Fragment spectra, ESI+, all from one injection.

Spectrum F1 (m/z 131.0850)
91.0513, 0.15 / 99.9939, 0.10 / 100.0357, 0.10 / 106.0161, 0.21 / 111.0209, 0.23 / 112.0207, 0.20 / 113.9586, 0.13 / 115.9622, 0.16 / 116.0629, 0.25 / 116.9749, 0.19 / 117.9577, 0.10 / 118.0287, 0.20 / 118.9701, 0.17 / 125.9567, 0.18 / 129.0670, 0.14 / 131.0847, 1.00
Ion formula probably C10H11+. This scan alone may not settle the call. Some main peaks are unassigned, so the spectrum may be mixed. Observed at 460 s.

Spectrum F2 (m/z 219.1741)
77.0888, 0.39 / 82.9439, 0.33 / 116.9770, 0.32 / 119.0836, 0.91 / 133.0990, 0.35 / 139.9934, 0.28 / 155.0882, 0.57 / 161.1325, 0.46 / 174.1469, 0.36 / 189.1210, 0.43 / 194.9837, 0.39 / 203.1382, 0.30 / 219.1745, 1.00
Ion formula probably C15H23O+. The call may need more than this one scan. Some main peaks are unassigned, so the spectrum may be mixed. Observed at 462 s.

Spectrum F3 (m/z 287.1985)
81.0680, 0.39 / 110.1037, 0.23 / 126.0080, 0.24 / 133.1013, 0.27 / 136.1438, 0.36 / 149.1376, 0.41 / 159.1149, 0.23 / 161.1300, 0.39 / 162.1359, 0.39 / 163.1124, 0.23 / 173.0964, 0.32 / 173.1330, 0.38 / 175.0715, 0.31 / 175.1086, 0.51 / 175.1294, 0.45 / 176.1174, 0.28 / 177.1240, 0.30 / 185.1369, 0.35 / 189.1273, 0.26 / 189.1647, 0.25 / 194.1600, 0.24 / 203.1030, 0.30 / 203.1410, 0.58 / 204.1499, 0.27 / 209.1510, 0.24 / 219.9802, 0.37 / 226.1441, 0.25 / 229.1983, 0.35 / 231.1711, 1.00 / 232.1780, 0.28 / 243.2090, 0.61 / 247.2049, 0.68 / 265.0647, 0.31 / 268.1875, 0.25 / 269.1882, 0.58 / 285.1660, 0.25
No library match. Candidate ion formulas, none certain: C17H28NaO2+, score 0.09. Neutral losses: H2O to 269.1882, CO2 to 243.2090, C6H6 to 209.1510. Low-mass fragments fit 133.1013 C10H13+. Observed at 463 s.

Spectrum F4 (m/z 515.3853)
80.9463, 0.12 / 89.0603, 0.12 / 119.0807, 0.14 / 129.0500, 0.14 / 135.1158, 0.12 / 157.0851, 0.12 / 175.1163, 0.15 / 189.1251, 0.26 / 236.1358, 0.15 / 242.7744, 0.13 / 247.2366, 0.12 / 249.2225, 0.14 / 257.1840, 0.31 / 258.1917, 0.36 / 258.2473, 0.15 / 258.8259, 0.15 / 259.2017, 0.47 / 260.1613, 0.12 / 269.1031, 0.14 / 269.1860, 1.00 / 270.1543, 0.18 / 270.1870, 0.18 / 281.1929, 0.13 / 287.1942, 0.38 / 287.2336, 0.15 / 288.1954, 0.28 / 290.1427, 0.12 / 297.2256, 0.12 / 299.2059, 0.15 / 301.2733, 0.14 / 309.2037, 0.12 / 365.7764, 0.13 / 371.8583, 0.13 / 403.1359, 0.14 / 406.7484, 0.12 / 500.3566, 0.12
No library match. No formula scored well. Low-mass fragments fit 119.0807 C4H11N2O2+, 89.0603 C4H9O2+. Observed at 463 s.

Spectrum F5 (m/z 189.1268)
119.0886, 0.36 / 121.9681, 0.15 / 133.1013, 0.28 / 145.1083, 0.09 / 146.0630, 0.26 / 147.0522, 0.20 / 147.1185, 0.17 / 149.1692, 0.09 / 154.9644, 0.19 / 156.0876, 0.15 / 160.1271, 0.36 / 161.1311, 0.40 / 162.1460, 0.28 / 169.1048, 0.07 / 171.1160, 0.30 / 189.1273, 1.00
Ion formula probably C13H17O+. This scan alone may not settle the call. Observed at 467 s.

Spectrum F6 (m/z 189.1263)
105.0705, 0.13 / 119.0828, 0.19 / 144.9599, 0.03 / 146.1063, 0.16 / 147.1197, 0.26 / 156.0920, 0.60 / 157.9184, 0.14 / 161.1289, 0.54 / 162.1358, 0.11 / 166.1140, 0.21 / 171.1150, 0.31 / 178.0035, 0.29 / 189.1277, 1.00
Ion formula probably C13H17O+. This scan alone may not settle the call. Observed at 468 s.

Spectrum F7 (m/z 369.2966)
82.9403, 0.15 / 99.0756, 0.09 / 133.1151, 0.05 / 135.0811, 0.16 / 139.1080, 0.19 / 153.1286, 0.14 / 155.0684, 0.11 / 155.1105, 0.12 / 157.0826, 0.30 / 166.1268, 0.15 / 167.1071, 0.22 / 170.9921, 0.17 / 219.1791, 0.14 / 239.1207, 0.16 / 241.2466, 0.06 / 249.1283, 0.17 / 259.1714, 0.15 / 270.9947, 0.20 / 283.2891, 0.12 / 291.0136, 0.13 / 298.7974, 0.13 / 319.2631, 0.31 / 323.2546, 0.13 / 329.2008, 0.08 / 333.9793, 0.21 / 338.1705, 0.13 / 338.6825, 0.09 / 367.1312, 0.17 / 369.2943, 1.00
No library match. No formula scored well. Neutral losses: C2H6O to 323.2546. Low-mass fragments fit 153.1286 C10H17O+. Observed at 470 s.

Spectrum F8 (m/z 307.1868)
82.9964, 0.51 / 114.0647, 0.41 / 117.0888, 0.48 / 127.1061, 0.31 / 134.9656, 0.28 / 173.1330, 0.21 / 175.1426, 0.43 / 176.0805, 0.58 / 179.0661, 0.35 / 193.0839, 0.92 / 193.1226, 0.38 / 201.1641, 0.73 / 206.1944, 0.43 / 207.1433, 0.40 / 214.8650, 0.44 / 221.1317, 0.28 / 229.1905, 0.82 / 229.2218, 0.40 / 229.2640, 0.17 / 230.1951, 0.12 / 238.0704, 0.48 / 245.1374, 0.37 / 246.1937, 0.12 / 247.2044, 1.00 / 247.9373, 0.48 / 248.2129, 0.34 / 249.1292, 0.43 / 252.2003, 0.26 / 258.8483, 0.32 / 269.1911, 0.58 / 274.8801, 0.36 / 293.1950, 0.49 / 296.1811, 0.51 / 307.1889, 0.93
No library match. No formula scored well. Neutral losses: C5H8O4 to 175.1426. Low-mass fragments fit 173.1330 C13H17+, 114.0647 C4H8N3O+. Observed at 470 s.

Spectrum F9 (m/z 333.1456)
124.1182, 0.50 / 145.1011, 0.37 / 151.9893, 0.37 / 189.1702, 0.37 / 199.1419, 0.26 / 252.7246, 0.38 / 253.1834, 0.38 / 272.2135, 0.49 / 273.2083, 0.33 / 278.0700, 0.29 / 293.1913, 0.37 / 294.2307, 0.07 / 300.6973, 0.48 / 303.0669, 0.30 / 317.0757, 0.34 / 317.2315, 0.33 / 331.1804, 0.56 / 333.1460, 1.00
Ion formula probably C20H22NaO3+. This ion alone may not settle the call. Some main peaks are unassigned, so the spectrum may be mixed. Observed at 470 s.

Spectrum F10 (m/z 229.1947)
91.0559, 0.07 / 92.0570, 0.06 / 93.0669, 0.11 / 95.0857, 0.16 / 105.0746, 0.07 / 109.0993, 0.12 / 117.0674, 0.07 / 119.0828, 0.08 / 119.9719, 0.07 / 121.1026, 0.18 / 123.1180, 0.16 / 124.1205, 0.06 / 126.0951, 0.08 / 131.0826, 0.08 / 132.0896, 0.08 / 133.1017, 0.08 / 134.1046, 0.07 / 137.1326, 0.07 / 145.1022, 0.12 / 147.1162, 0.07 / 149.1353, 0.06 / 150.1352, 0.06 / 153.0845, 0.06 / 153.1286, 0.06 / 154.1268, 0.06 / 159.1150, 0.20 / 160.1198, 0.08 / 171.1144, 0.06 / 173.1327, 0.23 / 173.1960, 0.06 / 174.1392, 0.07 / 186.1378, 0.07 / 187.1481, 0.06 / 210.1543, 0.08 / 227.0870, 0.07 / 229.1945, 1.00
Ion formula probably C17H25+. Observed at 471 s.

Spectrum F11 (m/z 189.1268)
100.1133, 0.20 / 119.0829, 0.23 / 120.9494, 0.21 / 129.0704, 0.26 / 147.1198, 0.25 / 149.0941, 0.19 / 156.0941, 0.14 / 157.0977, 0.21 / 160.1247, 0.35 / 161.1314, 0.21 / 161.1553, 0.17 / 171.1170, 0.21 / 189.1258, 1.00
Ion formula probably C13H17O+. This scan alone may not settle the call. Observed at 471 s.

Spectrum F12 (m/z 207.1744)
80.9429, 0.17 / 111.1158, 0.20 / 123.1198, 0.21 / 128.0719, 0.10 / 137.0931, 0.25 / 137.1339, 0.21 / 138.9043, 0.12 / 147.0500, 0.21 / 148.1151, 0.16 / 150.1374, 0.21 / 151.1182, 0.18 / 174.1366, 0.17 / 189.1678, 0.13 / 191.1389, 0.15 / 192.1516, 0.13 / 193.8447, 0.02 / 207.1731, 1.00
Ion formula probably C14H23O+. Observed at 473 s.

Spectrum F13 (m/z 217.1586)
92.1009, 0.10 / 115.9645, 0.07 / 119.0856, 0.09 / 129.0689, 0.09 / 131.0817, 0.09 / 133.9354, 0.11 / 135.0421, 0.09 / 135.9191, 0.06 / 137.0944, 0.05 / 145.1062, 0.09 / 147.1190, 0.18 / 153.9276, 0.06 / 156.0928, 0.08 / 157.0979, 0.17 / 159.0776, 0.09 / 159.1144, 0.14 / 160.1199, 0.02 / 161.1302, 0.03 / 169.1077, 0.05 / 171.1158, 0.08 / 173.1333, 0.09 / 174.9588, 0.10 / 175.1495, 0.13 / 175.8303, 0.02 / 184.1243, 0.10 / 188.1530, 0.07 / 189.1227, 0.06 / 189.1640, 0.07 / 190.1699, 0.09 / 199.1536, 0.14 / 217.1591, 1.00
Ion formula probably C15H21O+. Observed at 474 s.

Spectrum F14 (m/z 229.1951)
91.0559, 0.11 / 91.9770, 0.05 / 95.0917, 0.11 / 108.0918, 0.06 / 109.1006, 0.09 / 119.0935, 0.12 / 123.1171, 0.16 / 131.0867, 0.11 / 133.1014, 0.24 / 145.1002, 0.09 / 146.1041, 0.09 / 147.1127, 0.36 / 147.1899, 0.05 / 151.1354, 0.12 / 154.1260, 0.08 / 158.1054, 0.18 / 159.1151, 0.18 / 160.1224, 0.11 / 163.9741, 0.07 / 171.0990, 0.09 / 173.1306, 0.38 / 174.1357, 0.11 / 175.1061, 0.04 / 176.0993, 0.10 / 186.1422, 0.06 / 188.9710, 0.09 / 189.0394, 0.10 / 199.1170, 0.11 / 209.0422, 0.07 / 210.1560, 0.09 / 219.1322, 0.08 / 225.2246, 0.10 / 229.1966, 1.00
Ion formula probably C17H25+. Some main peaks are unassigned, so the spectrum may be mixed. Observed at 474 s.

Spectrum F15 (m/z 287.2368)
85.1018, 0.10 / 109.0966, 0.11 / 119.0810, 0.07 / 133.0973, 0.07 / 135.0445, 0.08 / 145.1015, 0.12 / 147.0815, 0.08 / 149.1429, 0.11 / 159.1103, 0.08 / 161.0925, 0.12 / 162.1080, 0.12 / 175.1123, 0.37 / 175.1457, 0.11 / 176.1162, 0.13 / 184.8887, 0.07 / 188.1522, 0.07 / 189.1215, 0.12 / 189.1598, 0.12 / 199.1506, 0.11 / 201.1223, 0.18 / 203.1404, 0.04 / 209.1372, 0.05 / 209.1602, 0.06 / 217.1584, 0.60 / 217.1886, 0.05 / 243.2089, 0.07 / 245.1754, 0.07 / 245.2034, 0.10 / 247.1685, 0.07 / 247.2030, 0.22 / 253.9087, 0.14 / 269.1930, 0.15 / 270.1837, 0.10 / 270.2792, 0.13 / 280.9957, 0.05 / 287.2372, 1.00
Ion formula probably C20H31O+. Observed at 475 s.

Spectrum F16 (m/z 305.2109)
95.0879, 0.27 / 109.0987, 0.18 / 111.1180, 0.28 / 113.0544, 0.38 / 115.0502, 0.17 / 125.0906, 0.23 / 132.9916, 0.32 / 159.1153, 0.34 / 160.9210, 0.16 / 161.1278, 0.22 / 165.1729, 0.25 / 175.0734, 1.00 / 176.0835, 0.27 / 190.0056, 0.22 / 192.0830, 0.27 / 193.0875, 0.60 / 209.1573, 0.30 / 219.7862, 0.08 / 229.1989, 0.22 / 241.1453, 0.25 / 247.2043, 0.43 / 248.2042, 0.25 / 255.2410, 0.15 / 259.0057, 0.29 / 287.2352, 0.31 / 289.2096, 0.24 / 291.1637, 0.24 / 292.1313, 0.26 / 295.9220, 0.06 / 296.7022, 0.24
Ion formula probably C19H29O3+. Some main peaks are unassigned, so the spectrum may be mixed. Observed at 475 s.

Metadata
Study organism: Homo sapiens
MS platform: maXis
Study design: Personal beauty products brought in by volunteers were analysed by LC-MS/MS to catalogue ingredients that later appear on skin. The products were sampled before the study (T0) and when volunteers returned to their normal routine (weeks 7-9). Each run is one product from one volunteer.
Run details: material: personal beauty product; method: UPLC-Q-TOF maXis positive mode
Title: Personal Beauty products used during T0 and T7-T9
